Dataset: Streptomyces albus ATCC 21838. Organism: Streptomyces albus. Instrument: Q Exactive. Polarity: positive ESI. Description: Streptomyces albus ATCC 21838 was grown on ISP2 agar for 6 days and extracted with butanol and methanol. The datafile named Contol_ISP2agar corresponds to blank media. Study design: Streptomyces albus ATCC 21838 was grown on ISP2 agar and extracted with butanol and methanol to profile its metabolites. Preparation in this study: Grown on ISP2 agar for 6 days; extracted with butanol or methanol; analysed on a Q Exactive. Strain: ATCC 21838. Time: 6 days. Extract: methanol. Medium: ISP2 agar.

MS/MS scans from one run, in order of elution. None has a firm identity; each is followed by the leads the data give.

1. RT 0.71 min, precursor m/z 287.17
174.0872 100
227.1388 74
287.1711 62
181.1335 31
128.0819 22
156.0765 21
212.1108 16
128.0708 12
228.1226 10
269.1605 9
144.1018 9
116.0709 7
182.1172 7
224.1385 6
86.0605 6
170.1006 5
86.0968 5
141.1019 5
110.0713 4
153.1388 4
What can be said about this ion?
By mass alone: 174.0872 C6H12N3O3+, 156.0765 C6H10N3O2+, 128.0819 C5H10N3O+, 128.0708 C6H10NO2+, 116.0709 C5H10NO2+, 86.0605 C4H8NO+.

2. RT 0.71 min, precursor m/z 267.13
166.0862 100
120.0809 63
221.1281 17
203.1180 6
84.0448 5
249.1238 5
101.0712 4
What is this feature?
By mass alone: 84.0448 C4H6NO+.

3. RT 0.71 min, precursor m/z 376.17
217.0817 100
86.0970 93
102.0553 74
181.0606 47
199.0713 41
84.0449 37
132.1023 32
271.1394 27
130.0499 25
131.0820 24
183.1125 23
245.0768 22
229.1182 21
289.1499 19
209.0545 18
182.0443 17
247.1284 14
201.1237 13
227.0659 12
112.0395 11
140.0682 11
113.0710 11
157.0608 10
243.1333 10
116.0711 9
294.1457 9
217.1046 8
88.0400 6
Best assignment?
By mass alone: 132.1023 C6H14NO2+, 131.0820 C5H11N2O2+, 130.0499 C5H8NO3+, 113.0710 C5H9N2O+, 112.0395 C5H6NO2+, 102.0553 C4H8NO2+, 86.0970 C5H12N+, 84.0449 C4H6NO+. Possible markers: 86.0970 (leucine or isoleucine immonium), 84.0449 (glutamate or glutamine fragment).

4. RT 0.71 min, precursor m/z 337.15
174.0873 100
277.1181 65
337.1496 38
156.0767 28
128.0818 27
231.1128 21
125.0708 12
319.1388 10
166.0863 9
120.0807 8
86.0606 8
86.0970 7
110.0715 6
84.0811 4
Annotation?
By mass alone: 174.0873 C6H12N3O3+, 156.0767 C6H10N3O2+, 128.0818 C5H10N3O+, 120.0807 C8H10N+, 110.0715 C5H8N3+, 86.0970 C5H12N+, 86.0606 C4H8NO+.

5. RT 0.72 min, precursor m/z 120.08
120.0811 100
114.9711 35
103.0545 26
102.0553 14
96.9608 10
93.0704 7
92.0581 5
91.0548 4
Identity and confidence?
By mass alone: 103.0545 C8H7+, 93.0704 C7H9+, 91.0548 C7H7+.

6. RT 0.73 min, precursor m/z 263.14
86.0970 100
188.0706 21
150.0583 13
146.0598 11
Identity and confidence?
By mass alone: 86.0970 C5H12N+. Possible markers: 86.0970 (leucine or isoleucine immonium).

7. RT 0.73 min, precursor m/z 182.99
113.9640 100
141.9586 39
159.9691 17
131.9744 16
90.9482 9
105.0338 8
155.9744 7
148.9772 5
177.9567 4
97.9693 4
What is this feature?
Likely inorganic or metal-containing ion. Estimated probability 0.80.

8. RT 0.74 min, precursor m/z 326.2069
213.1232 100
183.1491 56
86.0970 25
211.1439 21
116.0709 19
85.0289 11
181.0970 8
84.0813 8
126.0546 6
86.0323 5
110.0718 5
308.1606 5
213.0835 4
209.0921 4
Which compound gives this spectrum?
By mass alone: 116.0709 C5H10NO2+, 86.0970 C5H12N+, 85.0289 C4H5O2+, 84.0813 C5H10N+. Possible markers: 86.0970 (leucine or isoleucine immonium).

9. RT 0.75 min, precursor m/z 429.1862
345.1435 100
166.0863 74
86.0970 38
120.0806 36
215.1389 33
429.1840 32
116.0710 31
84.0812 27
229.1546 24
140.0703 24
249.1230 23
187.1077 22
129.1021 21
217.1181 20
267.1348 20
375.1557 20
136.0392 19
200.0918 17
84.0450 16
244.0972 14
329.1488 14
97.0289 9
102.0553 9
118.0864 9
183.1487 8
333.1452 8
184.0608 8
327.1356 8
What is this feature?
By mass alone: 120.0806 C8H10N+, 118.0864 C5H12NO2+, 116.0710 C5H10NO2+, 102.0553 C4H8NO2+, 97.0289 C5H5O2+, 86.0970 C5H12N+, 84.0812 C5H10N+, 84.0450 C4H6NO+. Possible markers: 120.0806 (phenylalanine immonium), 86.0970 (leucine or isoleucine immonium), 84.0812 (lysine or pipecolate immonium).

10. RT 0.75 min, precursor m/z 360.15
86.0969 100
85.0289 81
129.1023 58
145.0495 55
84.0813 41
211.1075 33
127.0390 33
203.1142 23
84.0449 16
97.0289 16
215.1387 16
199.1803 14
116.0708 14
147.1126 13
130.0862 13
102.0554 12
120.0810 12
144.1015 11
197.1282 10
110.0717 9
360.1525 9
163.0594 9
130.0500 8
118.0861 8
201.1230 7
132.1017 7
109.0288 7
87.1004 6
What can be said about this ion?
By mass alone: 147.1126 C6H15N2O2+, 116.0708 C5H10NO2+, 102.0554 C4H8NO2+, 97.0289 C5H5O2+, 86.0969 C5H12N+, 85.0289 C4H5O2+, 84.0813 C5H10N+, 84.0449 C4H6NO+. Possible markers: 86.0969 (leucine or isoleucine immonium), 84.0813 (lysine or pipecolate immonium), 84.0449 (glutamate or glutamine fragment).

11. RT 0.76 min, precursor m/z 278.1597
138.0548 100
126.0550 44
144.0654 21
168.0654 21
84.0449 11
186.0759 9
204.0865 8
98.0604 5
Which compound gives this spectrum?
By mass alone: 144.0654 C6H10NO3+, 84.0449 C4H6NO+.

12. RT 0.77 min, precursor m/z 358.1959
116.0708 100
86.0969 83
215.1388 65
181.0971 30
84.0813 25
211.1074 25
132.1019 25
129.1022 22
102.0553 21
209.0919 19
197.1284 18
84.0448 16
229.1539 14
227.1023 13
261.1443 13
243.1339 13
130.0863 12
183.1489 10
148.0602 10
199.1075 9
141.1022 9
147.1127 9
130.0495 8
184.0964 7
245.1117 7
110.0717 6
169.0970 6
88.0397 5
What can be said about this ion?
By mass alone: 147.1127 C6H15N2O2+, 130.0495 C5H8NO3+, 116.0708 C5H10NO2+, 102.0553 C4H8NO2+, 88.0397 C3H6NO2+, 86.0969 C5H12N+, 84.0813 C5H10N+, 84.0448 C4H6NO+. Possible markers: 86.0969 (leucine or isoleucine immonium), 84.0813 (lysine or pipecolate immonium), 84.0448 (glutamate or glutamine fragment).

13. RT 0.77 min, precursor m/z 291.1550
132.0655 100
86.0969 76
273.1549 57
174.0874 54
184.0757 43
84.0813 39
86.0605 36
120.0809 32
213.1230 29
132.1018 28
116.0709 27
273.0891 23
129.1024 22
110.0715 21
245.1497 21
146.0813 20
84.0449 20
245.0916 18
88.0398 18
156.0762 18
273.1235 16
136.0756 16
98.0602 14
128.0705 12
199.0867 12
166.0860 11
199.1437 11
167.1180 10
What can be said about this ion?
By mass alone: 146.0813 C6H12NO3+, 132.0655 C5H10NO3+, 129.1024 C6H13N2O+, 116.0709 C5H10NO2+, 110.0715 C5H8N3+, 86.0969 C5H12N+, 86.0605 C4H8NO+, 84.0813 C5H10N+. Possible markers: 110.0715 (histidine immonium), 84.0813 (lysine or pipecolate immonium).

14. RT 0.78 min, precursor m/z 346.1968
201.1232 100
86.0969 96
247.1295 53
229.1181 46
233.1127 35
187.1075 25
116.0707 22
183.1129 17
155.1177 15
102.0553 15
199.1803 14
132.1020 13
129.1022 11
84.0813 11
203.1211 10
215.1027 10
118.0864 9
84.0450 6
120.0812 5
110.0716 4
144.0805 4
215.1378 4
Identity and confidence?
By mass alone: 132.1020 C6H14NO2+, 118.0864 C5H12NO2+, 116.0707 C5H10NO2+, 102.0553 C4H8NO2+, 86.0969 C5H12N+, 84.0813 C5H10N+, 84.0450 C4H6NO+. Possible markers: 86.0969 (leucine or isoleucine immonium).

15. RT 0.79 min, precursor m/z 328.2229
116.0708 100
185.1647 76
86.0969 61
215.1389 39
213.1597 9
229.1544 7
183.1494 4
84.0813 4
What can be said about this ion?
By mass alone: 116.0708 C5H10NO2+, 86.0969 C5H12N+. Possible markers: 86.0969 (leucine or isoleucine immonium).

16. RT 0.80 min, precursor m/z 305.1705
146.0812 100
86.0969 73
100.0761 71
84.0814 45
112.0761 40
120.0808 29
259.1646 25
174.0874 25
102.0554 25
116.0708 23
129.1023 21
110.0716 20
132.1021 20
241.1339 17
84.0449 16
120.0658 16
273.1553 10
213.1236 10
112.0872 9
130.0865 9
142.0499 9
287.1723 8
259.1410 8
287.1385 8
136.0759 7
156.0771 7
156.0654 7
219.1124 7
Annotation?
By mass alone: 146.0812 C6H12NO3+, 129.1023 C6H13N2O+, 116.0708 C5H10NO2+, 112.0761 C6H10NO+, 102.0554 C4H8NO2+, 100.0761 C5H10NO+, 86.0969 C5H12N+, 84.0814 C5H10N+. Possible markers: 86.0969 (leucine or isoleucine immonium), 84.0814 (lysine or pipecolate immonium).

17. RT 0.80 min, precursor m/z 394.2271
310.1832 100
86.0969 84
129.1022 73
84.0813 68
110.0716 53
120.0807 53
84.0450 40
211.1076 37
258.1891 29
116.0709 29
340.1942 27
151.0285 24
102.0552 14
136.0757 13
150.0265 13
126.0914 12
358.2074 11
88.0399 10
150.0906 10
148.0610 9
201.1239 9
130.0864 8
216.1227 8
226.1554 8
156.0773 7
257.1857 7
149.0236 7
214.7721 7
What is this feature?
By mass alone: 130.0864 C6H12NO2+, 120.0807 C8H10N+, 116.0709 C5H10NO2+, 102.0552 C4H8NO2+, 88.0399 C3H6NO2+, 86.0969 C5H12N+, 84.0813 C5H10N+, 84.0450 C4H6NO+. Possible markers: 120.0807 (phenylalanine immonium), 86.0969 (leucine or isoleucine immonium), 84.0813 (lysine or pipecolate immonium).

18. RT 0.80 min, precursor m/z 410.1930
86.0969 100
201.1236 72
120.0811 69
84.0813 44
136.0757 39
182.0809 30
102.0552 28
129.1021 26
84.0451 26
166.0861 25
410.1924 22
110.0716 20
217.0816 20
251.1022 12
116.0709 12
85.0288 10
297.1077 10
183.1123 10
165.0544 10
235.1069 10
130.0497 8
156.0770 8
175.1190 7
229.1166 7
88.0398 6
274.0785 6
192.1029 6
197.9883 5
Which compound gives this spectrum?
By mass alone: 130.0497 C5H8NO3+, 120.0811 C8H10N+, 116.0709 C5H10NO2+, 102.0552 C4H8NO2+, 86.0969 C5H12N+, 85.0288 C4H5O2+, 84.0813 C5H10N+, 84.0451 C4H6NO+. Possible markers: 120.0811 (phenylalanine immonium), 86.0969 (leucine or isoleucine immonium), 84.0813 (lysine or pipecolate immonium).

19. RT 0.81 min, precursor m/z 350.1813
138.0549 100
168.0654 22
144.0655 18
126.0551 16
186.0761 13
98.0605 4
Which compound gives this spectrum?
By mass alone: 144.0655 C6H10NO3+, 126.0551 C6H8NO2+.
